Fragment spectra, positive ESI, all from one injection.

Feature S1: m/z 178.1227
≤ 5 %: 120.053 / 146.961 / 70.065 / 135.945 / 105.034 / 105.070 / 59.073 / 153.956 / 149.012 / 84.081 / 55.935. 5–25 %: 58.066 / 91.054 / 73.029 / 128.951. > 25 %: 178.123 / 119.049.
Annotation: [M]+ of C11H16NO; best candidate, uncertain: trimethyl(phenacyl)azanium, C[N+](C)(C)CC(=O)c1ccccc1. Estimated probability 0.56. tR 1.1 min.
Possible structures for C11H16NO [M]+ (probability): trimethyl(phenacyl)azanium, C[N+](C)(C)CC(=O)c1ccccc1: 56%; none of these: 44%
Peak formulas, by exact mass: 178.123 precursor; 119.049 C8H7O+ loss of C3H9N; 105.034 C7H5O+ loss of C4H11N; 91.054 C7H7+ loss of C4H9NO; 70.065 C4H8N+ loss of C7H8O; 58.066 C3H8N+ loss of C8H8O

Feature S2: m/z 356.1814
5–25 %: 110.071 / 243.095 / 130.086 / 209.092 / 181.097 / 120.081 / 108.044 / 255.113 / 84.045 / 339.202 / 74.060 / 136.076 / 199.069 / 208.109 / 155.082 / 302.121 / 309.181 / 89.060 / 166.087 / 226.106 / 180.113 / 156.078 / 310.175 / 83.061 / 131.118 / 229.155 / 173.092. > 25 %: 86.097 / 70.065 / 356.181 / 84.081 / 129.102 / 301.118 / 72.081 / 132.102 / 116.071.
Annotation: C14H27N3NaO6+; most likely C14H27N3O6 as [M+Na]+. No structure assigned. Estimated probability 0.75. tR 1.1 min.
Peak formulas, by exact mass: 356.181 precursor; 310.175 C13H25N3NaO4+ loss of CH2O2; 243.095 C8H16N2NaO5+ loss of C6H11NO; 229.155 C11H21N2O3+ loss of C3H6NNaO3; 226.106 C9H17NNaO4+ loss of C5H10N2O2; 199.069 C6H12N2NaO4+ loss of C8H15NO2; 181.097 C9H13N2O2+ loss of C5H14NNaO4; 180.113 C9H14N3O+ loss of C5H13NaO5; 173.092 C7H13N2O3+ loss of C7H14NNaO3; 166.087 C9H12NO2+ loss of C5H15N2NaO4; 155.082 C7H11N2O2+; 136.076 C8H10NO+; 132.102 C6H14NO2+; 131.118 C6H15N2O+; 130.086 C6H12NO2+; 116.071 C5H10NO2+; 110.071 C5H8N3+; 108.044 C6H6NO+; 89.060 C4H9O2+; 86.097 C5H12N+; 84.081 C5H10N+; 84.045 C4H6NO+; 83.061 C4H7N2+; 74.060 C3H8NO+; 72.081 C4H10N+; 70.065 C4H8N+

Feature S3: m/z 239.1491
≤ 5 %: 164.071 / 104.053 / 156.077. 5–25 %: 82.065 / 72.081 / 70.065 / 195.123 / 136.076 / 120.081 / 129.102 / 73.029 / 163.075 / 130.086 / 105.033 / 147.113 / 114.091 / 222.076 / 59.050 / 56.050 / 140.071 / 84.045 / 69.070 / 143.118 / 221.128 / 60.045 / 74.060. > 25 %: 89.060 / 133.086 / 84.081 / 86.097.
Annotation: Fragments with one fitting formula: 147.113 C6H15N2O2+, 136.076 C8H10NO+, 89.060 C4H9O2+, 86.097 C5H12N+, 84.081 C5H10N+, 84.045 C4H6NO+, 82.065 C5H8N+, 74.060 C3H8NO+, 72.081 C4H10N+, 70.065 C4H8N+, 60.045 C2H6NO+, 59.050 C3H7O+, 56.050 C3H6N+. Commonly read as 136.076 (tyrosine immonium), 89.060 (polyethylene glycol unit), 86.097 (leucine or isoleucine immonium), though other structures fit. tR 1.2 min.

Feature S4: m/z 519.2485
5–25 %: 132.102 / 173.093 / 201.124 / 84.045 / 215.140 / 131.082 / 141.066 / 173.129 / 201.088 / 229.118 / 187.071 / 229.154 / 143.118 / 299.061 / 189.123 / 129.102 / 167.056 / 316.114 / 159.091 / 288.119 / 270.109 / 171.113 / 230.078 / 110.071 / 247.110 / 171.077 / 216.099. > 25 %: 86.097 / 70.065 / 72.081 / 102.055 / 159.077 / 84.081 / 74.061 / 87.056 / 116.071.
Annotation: C21H36N5O10+; most likely C21H35N5O10 as [M+H]+. No structure assigned. What was isolated is the M+1 isotope of that ion. Estimated probability 0.82. tR 1.2 min.

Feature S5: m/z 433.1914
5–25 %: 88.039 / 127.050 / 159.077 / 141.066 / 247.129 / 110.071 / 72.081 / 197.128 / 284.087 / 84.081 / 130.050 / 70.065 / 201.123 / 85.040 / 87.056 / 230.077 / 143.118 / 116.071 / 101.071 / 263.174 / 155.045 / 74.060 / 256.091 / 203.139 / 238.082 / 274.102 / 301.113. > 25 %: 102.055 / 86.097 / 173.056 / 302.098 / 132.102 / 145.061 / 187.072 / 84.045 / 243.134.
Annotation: C17H29N4O9+; most likely C17H28N4O9 as [M+H]+. No structure assigned. A better scan would help confirm this. Estimated probability 0.85. tR 1.2 min.
Peak formulas, by exact mass: 302.098 C11H16N3O7+ loss of C6H13NO2; 301.113 C11H17N4O6+ loss of C6H12O3; 284.087 C11H14N3O6+ loss of C6H15NO3; 274.102 C10H16N3O6+ loss of C7H13NO3; 247.129 C10H19N2O5+ loss of C7H10N2O4; 243.134 C11H19N2O4+ loss of C6H10N2O5; 238.082 C10H12N3O4+ loss of C7H17NO5; 230.077 C8H12N3O5+; 203.139 C9H19N2O3+; 201.123 C9H17N2O3+; 197.128 C10H17N2O2+; 187.072 C7H11N2O4+; 173.056 C6H9N2O4+; 159.077 C6H11N2O3+; 155.045 C6H7N2O3+; 145.061 C5H9N2O3+; 143.118 C7H15N2O+; 141.066 C6H9N2O2+; 132.102 C6H14NO2+; 130.050 C5H8NO3+; 127.050 C5H7N2O2+; 116.071 C5H10NO2+; 110.071 C5H8N3+; 102.055 C4H8NO2+; 101.071 C4H9N2O+; 88.039 C3H6NO2+; 87.056 C3H7N2O+; 86.097 C5H12N+; 85.040 C3H5N2O+; 84.081 C5H10N+; 84.045 C4H6NO+; 74.060 C3H8NO+; 72.081 C4H10N+; 70.065 C4H8N+

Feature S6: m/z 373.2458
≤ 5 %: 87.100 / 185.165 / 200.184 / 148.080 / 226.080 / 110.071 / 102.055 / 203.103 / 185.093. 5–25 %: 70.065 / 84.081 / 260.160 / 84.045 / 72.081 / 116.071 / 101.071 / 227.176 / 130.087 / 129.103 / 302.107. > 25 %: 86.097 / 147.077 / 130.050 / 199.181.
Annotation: Tentatively Ile-Ile-Gln, CCC(C)C(N)C(=O)NC(C(=O)NC(CCC(N)=O)C(=O)O)C(C)CC or a related isomer (C17H32N4O5, [M+H]+). Estimated probability 0.52. tR 1.1 min.
Possible structures for C17H32N4O5 [M+H]+ (probability): Ile-Ile-Gln, CCC(C)C(N)C(=O)NC(C(=O)NC(CCC(N)=O)C(=O)O)C(C)CC: 12%; Ile-Leu-Gln, CCC(C)C(N)C(=O)NC(CC(C)C)C(=O)NC(CCC(N)=O)C(=O)O: 4%; Leu-Leu-Gln, CC(C)CC(N)C(=O)NC(CC(C)C)C(=O)NC(CCC(N)=O)C(=O)O: 3%; none of these: 81%
Peak formulas, by exact mass: 260.160 C11H22N3O4+ loss of C6H11NO; 227.176 C12H23N2O2+ loss of C5H10N2O3; 199.181 C11H23N2O+ loss of C6H10N2O4; 185.165 C10H21N2O+ loss of C7H12N2O4; 147.077 C5H11N2O3+; 130.087 C6H12NO2+; 130.050 C5H8NO3+; 116.071 C5H10NO2+; 101.071 C4H9N2O+; 86.097 C5H12N+; 84.081 C5H10N+; 84.045 C4H6NO+; 72.081 C4H10N+; 70.065 C4H8N+

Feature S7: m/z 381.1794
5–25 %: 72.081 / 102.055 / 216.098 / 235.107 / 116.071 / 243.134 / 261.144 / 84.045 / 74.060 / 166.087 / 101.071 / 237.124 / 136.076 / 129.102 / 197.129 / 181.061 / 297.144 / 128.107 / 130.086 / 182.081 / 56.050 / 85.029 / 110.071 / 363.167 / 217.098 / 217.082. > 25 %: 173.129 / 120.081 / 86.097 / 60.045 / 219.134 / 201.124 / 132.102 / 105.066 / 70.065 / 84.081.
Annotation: Tentatively Asn-Thr-Phe, CC(O)C(NC(=O)C(N)CC(N)=O)C(=O)NC(Cc1ccccc1)C(=O)O or a related isomer (C17H24N4O6, [M+H]+). A better scan would help confirm this. Estimated probability 0.59. tR 1.2 min.
Possible structures for C17H24N4O6 [M+H]+ (probability): Asn-Thr-Phe, CC(O)C(NC(=O)C(N)CC(N)=O)C(=O)NC(Cc1ccccc1)C(=O)O: 59%; none of these: 41%
Peak formulas, by exact mass: 363.167 C17H23N4O5+ loss of H2O; 297.144 C14H21N2O5+ loss of C3H4N2O; 261.144 C11H21N2O5+ loss of C6H4N2O; 243.134 C11H19N2O4+ loss of C6H6N2O2; 237.124 C12H17N2O3+ loss of C5H8N2O3; 235.107 C12H15N2O3+ loss of C5H10N2O3; 219.134 C9H19N2O4+ loss of C8H6N2O2; 217.098 C12H13N2O2+ loss of C5H12N2O4; 217.082 C8H13N2O5+ loss of C9H12N2O; 216.098 C8H14N3O4+ loss of C9H11NO2; 201.124 C9H17N2O3+ loss of C8H8N2O3; 197.129 C10H17N2O2+ loss of C7H8N2O4; 182.081 C9H12NO3+ loss of C8H13N3O3; 181.061 C8H9N2O3+; 173.129 C8H17N2O2+; 166.087 C9H12NO2+; 136.076 C8H10NO+; 132.102 C6H14NO2+; 130.086 C6H12NO2+; 128.107 C7H14NO+; 116.071 C5H10NO2+; 110.071 C5H8N3+; 105.066 C3H9N2O2+; 102.055 C4H8NO2+; 101.071 C4H9N2O+; 86.097 C5H12N+; 85.029 C4H5O2+; 84.081 C5H10N+; 84.045 C4H6NO+; 74.060 C3H8NO+; 72.081 C4H10N+; 70.065 C4H8N+; 60.045 C2H6NO+; 56.050 C3H6N+

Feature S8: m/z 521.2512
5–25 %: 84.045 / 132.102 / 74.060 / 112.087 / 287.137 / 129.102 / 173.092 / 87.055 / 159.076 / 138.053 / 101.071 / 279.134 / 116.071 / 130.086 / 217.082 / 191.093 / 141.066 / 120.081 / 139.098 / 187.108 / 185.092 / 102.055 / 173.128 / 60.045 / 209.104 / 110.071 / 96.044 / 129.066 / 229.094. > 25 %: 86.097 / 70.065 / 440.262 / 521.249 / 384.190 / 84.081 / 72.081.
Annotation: Tentative composition C25H34N6NaO5+. Another ion of the same compound would help confirm this. Estimated probability 0.66. tR 1.2 min.
Peak formulas, by exact mass: 521.249 precursor; 384.190 C19H27N3NaO4+ loss of C6H7N3O; 209.104 C9H13N4O2+; 191.093 C9H11N4O+; 187.108 C8H15N2O3+; 185.092 C8H13N2O3+; 173.128 C8H17N2O2+; 173.092 C7H13N2O3+; 159.076 C6H11N2O3+; 141.066 C6H9N2O2+; 139.098 C6H11N4+; 138.053 C5H9NNaO2+; 132.102 C6H14NO2+; 130.086 C6H12NO2+; 129.066 C5H9N2O2+; 116.071 C5H10NO2+; 112.087 C5H10N3+; 110.071 C5H8N3+; 102.055 C4H8NO2+; 101.071 C4H9N2O+; 96.044 C5H6NO+; 87.055 C3H7N2O+; 86.097 C5H12N+; 84.081 C5H10N+; 84.045 C4H6NO+; 74.060 C3H8NO+; 72.081 C4H10N+; 70.065 C4H8N+; 60.045 C2H6NO+

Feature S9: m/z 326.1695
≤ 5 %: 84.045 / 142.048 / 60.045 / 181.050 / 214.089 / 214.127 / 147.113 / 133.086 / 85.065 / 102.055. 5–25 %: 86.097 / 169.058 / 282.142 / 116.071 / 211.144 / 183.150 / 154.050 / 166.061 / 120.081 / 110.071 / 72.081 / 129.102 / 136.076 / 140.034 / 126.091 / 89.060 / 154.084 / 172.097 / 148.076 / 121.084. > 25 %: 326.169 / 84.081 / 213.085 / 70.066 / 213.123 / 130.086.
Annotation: C13H25N3NaO5+; most likely C13H25N3O5 as [M+Na]+. No structure assigned. Estimated probability 0.74. tR 1.1 min.
Peak formulas, by exact mass: 326.169 precursor; 282.142 C11H21N3NaO4+ loss of C2H4O; 213.123 C10H17N2O3+ loss of C3H8NNaO2; 213.085 C7H14N2NaO4+ loss of C6H11NO; 211.144 C11H19N2O2+ loss of C2H6NNaO3; 183.150 C10H19N2O+ loss of C3H6NNaO4; 172.097 C8H14NO3+ loss of C5H11N2NaO2; 169.058 C5H10N2NaO3+ loss of C8H15NO2; 166.061 C7H8N3O2+ loss of C6H17NaO3; 154.084 C6H13NNaO2+ loss of C7H12N2O3; 154.050 C7H8NO3+ loss of C6H17N2NaO2; 148.076 C9H10NO+ loss of C4H15N2NaO4; 147.113 C6H15N2O2+ loss of C7H10NNaO3; 142.048 C4H9NNaO3+ loss of C9H16N2O2; 140.034 C6H6NO3+ loss of C7H19N2NaO2; 136.076 C8H10NO+ loss of C5H15N2NaO4; 133.086 C6H13O3+ loss of C7H12N3NaO2; 130.086 C6H12NO2+ loss of C7H13N2NaO3; 126.091 C7H12NO+; 116.071 C5H10NO2+; 110.071 C5H8N3+; 102.055 C4H8NO2+; 89.060 C4H9O2+; 86.097 C5H12N+; 85.065 C5H9O+; 84.081 C5H10N+; 84.045 C4H6NO+; 72.081 C4H10N+; 70.066 C4H8N+; 60.045 C2H6NO+

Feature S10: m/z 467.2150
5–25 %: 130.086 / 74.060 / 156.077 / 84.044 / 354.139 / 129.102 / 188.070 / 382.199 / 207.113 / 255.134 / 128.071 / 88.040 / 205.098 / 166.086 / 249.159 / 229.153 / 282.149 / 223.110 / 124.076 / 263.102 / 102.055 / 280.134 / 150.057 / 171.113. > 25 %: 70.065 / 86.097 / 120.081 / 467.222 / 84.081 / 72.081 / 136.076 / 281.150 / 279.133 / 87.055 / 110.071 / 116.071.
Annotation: Fragments with one fitting formula: 136.076 C8H10NO+, 124.076 C7H10NO+, 116.071 C5H10NO2+, 102.055 C4H8NO2+, 88.040 C3H6NO2+, 87.055 C3H7N2O+, 86.097 C5H12N+, 84.081 C5H10N+, 84.044 C4H6NO+, 74.060 C3H8NO+, 72.081 C4H10N+, 70.065 C4H8N+. Commonly read as 136.076 (tyrosine immonium), 86.097 (leucine or isoleucine immonium), 84.081 (lysine or pipecolate immonium), though other structures fit. tR 1.1 min.

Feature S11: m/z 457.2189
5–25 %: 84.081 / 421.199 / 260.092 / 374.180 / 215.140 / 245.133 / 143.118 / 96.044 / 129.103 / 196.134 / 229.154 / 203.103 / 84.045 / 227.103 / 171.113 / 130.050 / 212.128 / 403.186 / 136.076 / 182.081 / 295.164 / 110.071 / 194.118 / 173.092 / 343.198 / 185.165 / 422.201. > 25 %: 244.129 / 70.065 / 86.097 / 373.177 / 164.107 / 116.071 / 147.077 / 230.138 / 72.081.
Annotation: Ranked ion formulas (unconfirmed): C21H33N2O9+, score 0.56. The first would be C21H32N2O9 as [M+H]+. Under C21H33N2O9+: peaks explained: 421.199 C21H29N2O7+, 403.186 C21H27N2O6+, 373.177 C20H25N2O5+, 295.164 C15H23N2O4+, 230.138 C11H20NO4+, 229.154 C11H21N2O3+, 227.103 C10H15N2O4+, 215.140 C10H19N2O3+, 212.128 C11H18NO3+, 203.103 C8H15N2O4+, 196.134 C11H18NO2+, 194.118 C11H16NO2+, 185.165 C10H21N2O+, 182.081 C9H12NO3+, 173.092 C7H13N2O3+, 171.113 C8H15N2O2+, 164.107 C10H14NO+, 147.077 C5H11N2O3+, 143.118 C7H15N2O+, 136.076 C8H10NO+, 130.050 C5H8NO3+, 116.071 C5H10NO2+, 96.044 C5H6NO+, 86.097 C5H12N+, 84.081 C5H10N+, 84.045 C4H6NO+, 72.081 C4H10N+, 70.065 C4H8N+. Precursor loses 2 H2O to 421.199. tR 1.2 min.

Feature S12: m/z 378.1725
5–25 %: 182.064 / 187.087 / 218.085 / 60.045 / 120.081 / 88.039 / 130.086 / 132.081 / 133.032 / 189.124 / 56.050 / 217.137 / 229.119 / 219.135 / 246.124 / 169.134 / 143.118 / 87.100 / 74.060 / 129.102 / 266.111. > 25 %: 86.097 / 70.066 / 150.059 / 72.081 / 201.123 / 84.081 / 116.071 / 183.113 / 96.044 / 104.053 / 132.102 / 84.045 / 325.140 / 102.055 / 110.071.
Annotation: Fragments with one fitting formula: 132.081 C9H10N+, 116.071 C5H10NO2+, 110.071 C5H8N3+, 102.055 C4H8NO2+, 88.039 C3H6NO2+, 86.097 C5H12N+, 84.081 C5H10N+, 84.045 C4H6NO+, 74.060 C3H8NO+, 72.081 C4H10N+, 70.066 C4H8N+, 60.045 C2H6NO+, 56.050 C3H6N+. Commonly read as 110.071 (histidine immonium), 86.097 (leucine or isoleucine immonium), 84.081 (lysine or pipecolate immonium), though other structures fit. tR 1.1 min.

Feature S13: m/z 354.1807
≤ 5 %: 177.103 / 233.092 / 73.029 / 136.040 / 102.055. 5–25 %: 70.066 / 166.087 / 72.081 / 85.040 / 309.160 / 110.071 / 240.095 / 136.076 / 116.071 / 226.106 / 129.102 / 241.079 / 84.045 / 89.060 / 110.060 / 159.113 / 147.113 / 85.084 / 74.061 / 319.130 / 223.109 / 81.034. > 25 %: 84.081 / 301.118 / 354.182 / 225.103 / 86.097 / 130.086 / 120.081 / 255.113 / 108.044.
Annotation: Precursor loses CH3NO to 309.160. Fragments with one fitting formula: 147.113 C6H15N2O2+, 116.071 C5H10NO2+, 89.060 C4H9O2+, 86.097 C5H12N+, 85.040 C3H5N2O+, 84.081 C5H10N+, 84.045 C4H6NO+, 81.034 C5H5O+, 74.061 C3H8NO+, 72.081 C4H10N+, 70.066 C4H8N+. Commonly read as 86.097 (leucine or isoleucine immonium), 84.081 (lysine or pipecolate immonium), 70.066 (proline immonium), though other structures fit. tR 1.2 min.

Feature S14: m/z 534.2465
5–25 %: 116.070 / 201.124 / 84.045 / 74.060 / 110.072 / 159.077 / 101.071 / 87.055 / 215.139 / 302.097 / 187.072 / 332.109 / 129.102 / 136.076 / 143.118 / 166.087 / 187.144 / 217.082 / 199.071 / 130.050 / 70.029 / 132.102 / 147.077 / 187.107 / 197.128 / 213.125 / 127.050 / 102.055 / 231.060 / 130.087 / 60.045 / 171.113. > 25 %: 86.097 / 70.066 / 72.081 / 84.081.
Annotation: Fragments with one fitting formula: 159.077 C6H11N2O3+, 147.077 C5H11N2O3+, 143.118 C7H15N2O+, 130.087 C6H12NO2+, 130.050 C5H8NO3+, 127.050 C5H7N2O2+, 116.070 C5H10NO2+, 102.055 C4H8NO2+, 101.071 C4H9N2O+, 87.055 C3H7N2O+, 86.097 C5H12N+, 84.081 C5H10N+, 84.045 C4H6NO+, 74.060 C3H8NO+, 72.081 C4H10N+, 70.066 C4H8N+, 70.029 C3H4NO+, 60.045 C2H6NO+. Commonly read as 86.097 (leucine or isoleucine immonium), 84.081 (lysine or pipecolate immonium), 84.045 (glutamate or glutamine fragment), though other structures fit. tR 1.1 min.

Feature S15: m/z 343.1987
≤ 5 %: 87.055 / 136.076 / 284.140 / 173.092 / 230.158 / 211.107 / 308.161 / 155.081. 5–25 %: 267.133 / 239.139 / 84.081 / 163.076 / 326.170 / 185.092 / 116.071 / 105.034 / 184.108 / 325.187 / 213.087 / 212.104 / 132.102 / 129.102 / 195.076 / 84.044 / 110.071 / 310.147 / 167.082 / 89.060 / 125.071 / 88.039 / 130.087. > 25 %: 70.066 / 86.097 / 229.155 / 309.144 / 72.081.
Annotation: Tentatively Asn-Pro-Ile, CCC(C)C(NC(=O)C1CCCN1C(=O)C(N)CC(N)=O)C(=O)O or a related isomer (C15H26N4O5, [M+H]+). Estimated probability 0.52. tR 1.2 min.
Possible structures for C15H26N4O5 [M+H]+ (probability): Asn-Pro-Ile, CCC(C)C(NC(=O)C1CCCN1C(=O)C(N)CC(N)=O)C(=O)O: 14%; Asn-Pro-Leu, CC(C)CC(NC(=O)C1CCCN1C(=O)C(N)CC(N)=O)C(=O)O: 8%; none of these: 78%
Peak formulas, by exact mass: 326.170 C15H24N3O5+ loss of NH3; 325.187 C15H25N4O4+ loss of H2O; 308.161 C15H22N3O4+ loss of H2O + NH3; 267.133 C13H19N2O4+ loss of C2H8N2O; 239.139 C12H19N2O3+ loss of C3H8N2O2; 229.155 C11H21N2O3+ loss of C4H6N2O2; 213.087 C9H13N2O4+ loss of C6H14N2O; 212.104 C9H14N3O3+ loss of C6H13NO2; 211.107 C10H15N2O3+ loss of C5H12N2O2; 195.076 C9H11N2O3+ loss of C6H16N2O2; 185.092 C8H13N2O3+ loss of C7H14N2O2; 184.108 C8H14N3O2+ loss of C7H13NO3; 173.092 C7H13N2O3+ loss of C8H14N2O2; 167.082 C8H11N2O2+ loss of C7H16N2O3; 163.076 C10H11O2+ loss of C5H16N4O3; 155.081 C7H11N2O2+ loss of C8H16N2O3; 136.076 C8H10NO+; 132.102 C6H14NO2+; 130.087 C6H12NO2+; 125.071 C6H9N2O+; 116.071 C5H10NO2+; 110.071 C5H8N3+; 105.034 C7H5O+; 89.060 C4H9O2+; 88.039 C3H6NO2+; 87.055 C3H7N2O+; 86.097 C5H12N+; 84.081 C5H10N+; 84.044 C4H6NO+; 72.081 C4H10N+; 70.066 C4H8N+

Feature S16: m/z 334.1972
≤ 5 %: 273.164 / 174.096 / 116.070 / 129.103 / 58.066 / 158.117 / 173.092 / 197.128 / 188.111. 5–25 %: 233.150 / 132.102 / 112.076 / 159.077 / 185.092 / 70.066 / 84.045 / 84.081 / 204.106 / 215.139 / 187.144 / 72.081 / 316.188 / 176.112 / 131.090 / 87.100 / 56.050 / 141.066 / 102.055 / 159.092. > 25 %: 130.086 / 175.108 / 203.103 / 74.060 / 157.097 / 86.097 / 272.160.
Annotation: Tentatively Thr-Thr-Leu, CC(C)CC(NC(=O)C(NC(=O)C(N)C(C)O)C(C)O)C(=O)O or a related isomer (C14H27N3O6, [M+H]+). Class: Polypeptides. Estimated probability 0.51. tR 1.2 min.
Possible structures for C14H27N3O6 [M+H]+ (probability): Thr-Thr-Leu, CC(C)CC(NC(=O)C(NC(=O)C(N)C(C)O)C(C)O)C(=O)O: 15%; Thr-Thr-Ile, CCC(C)C(NC(=O)C(NC(=O)C(N)C(C)O)C(C)O)C(=O)O: 11%; none of these: 74%
Peak formulas, by exact mass: 316.188 C14H26N3O5+ loss of H2O; 272.160 C12H22N3O4+ loss of C2H6O2; 233.150 C10H21N2O4+ loss of C4H7NO2; 215.139 C10H19N2O3+ loss of C4H9NO3; 203.103 C8H15N2O4+ loss of C6H13NO2; 187.144 C9H19N2O2+ loss of C5H9NO4; 185.092 C8H13N2O3+ loss of C6H15NO3; 175.108 C7H15N2O3+ loss of C7H13NO3; 159.092 C10H11N2+ loss of C4H17NO6; 159.077 C6H11N2O3+ loss of C8H17NO3; 158.117 C8H16NO2+ loss of C6H12N2O4; 157.097 C7H13N2O2+ loss of C7H15NO4; 141.066 C6H9N2O2+ loss of C8H19NO4; 132.102 C6H14NO2+; 130.086 C6H12NO2+; 116.070 C5H10NO2+; 112.076 C6H10NO+; 102.055 C4H8NO2+; 86.097 C5H12N+; 84.081 C5H10N+; 84.045 C4H6NO+; 74.060 C3H8NO+; 72.081 C4H10N+; 70.066 C4H8N+; 58.066 C3H8N+; 56.050 C3H6N+

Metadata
Organism: Mus musculus
MS platform: QExactive
Material: feces
Time: 2 weeks
Strain: DBA/2J
Study: Mouse Paroxetine administration
Tags: fecal metabolome, paroxetine, mouse
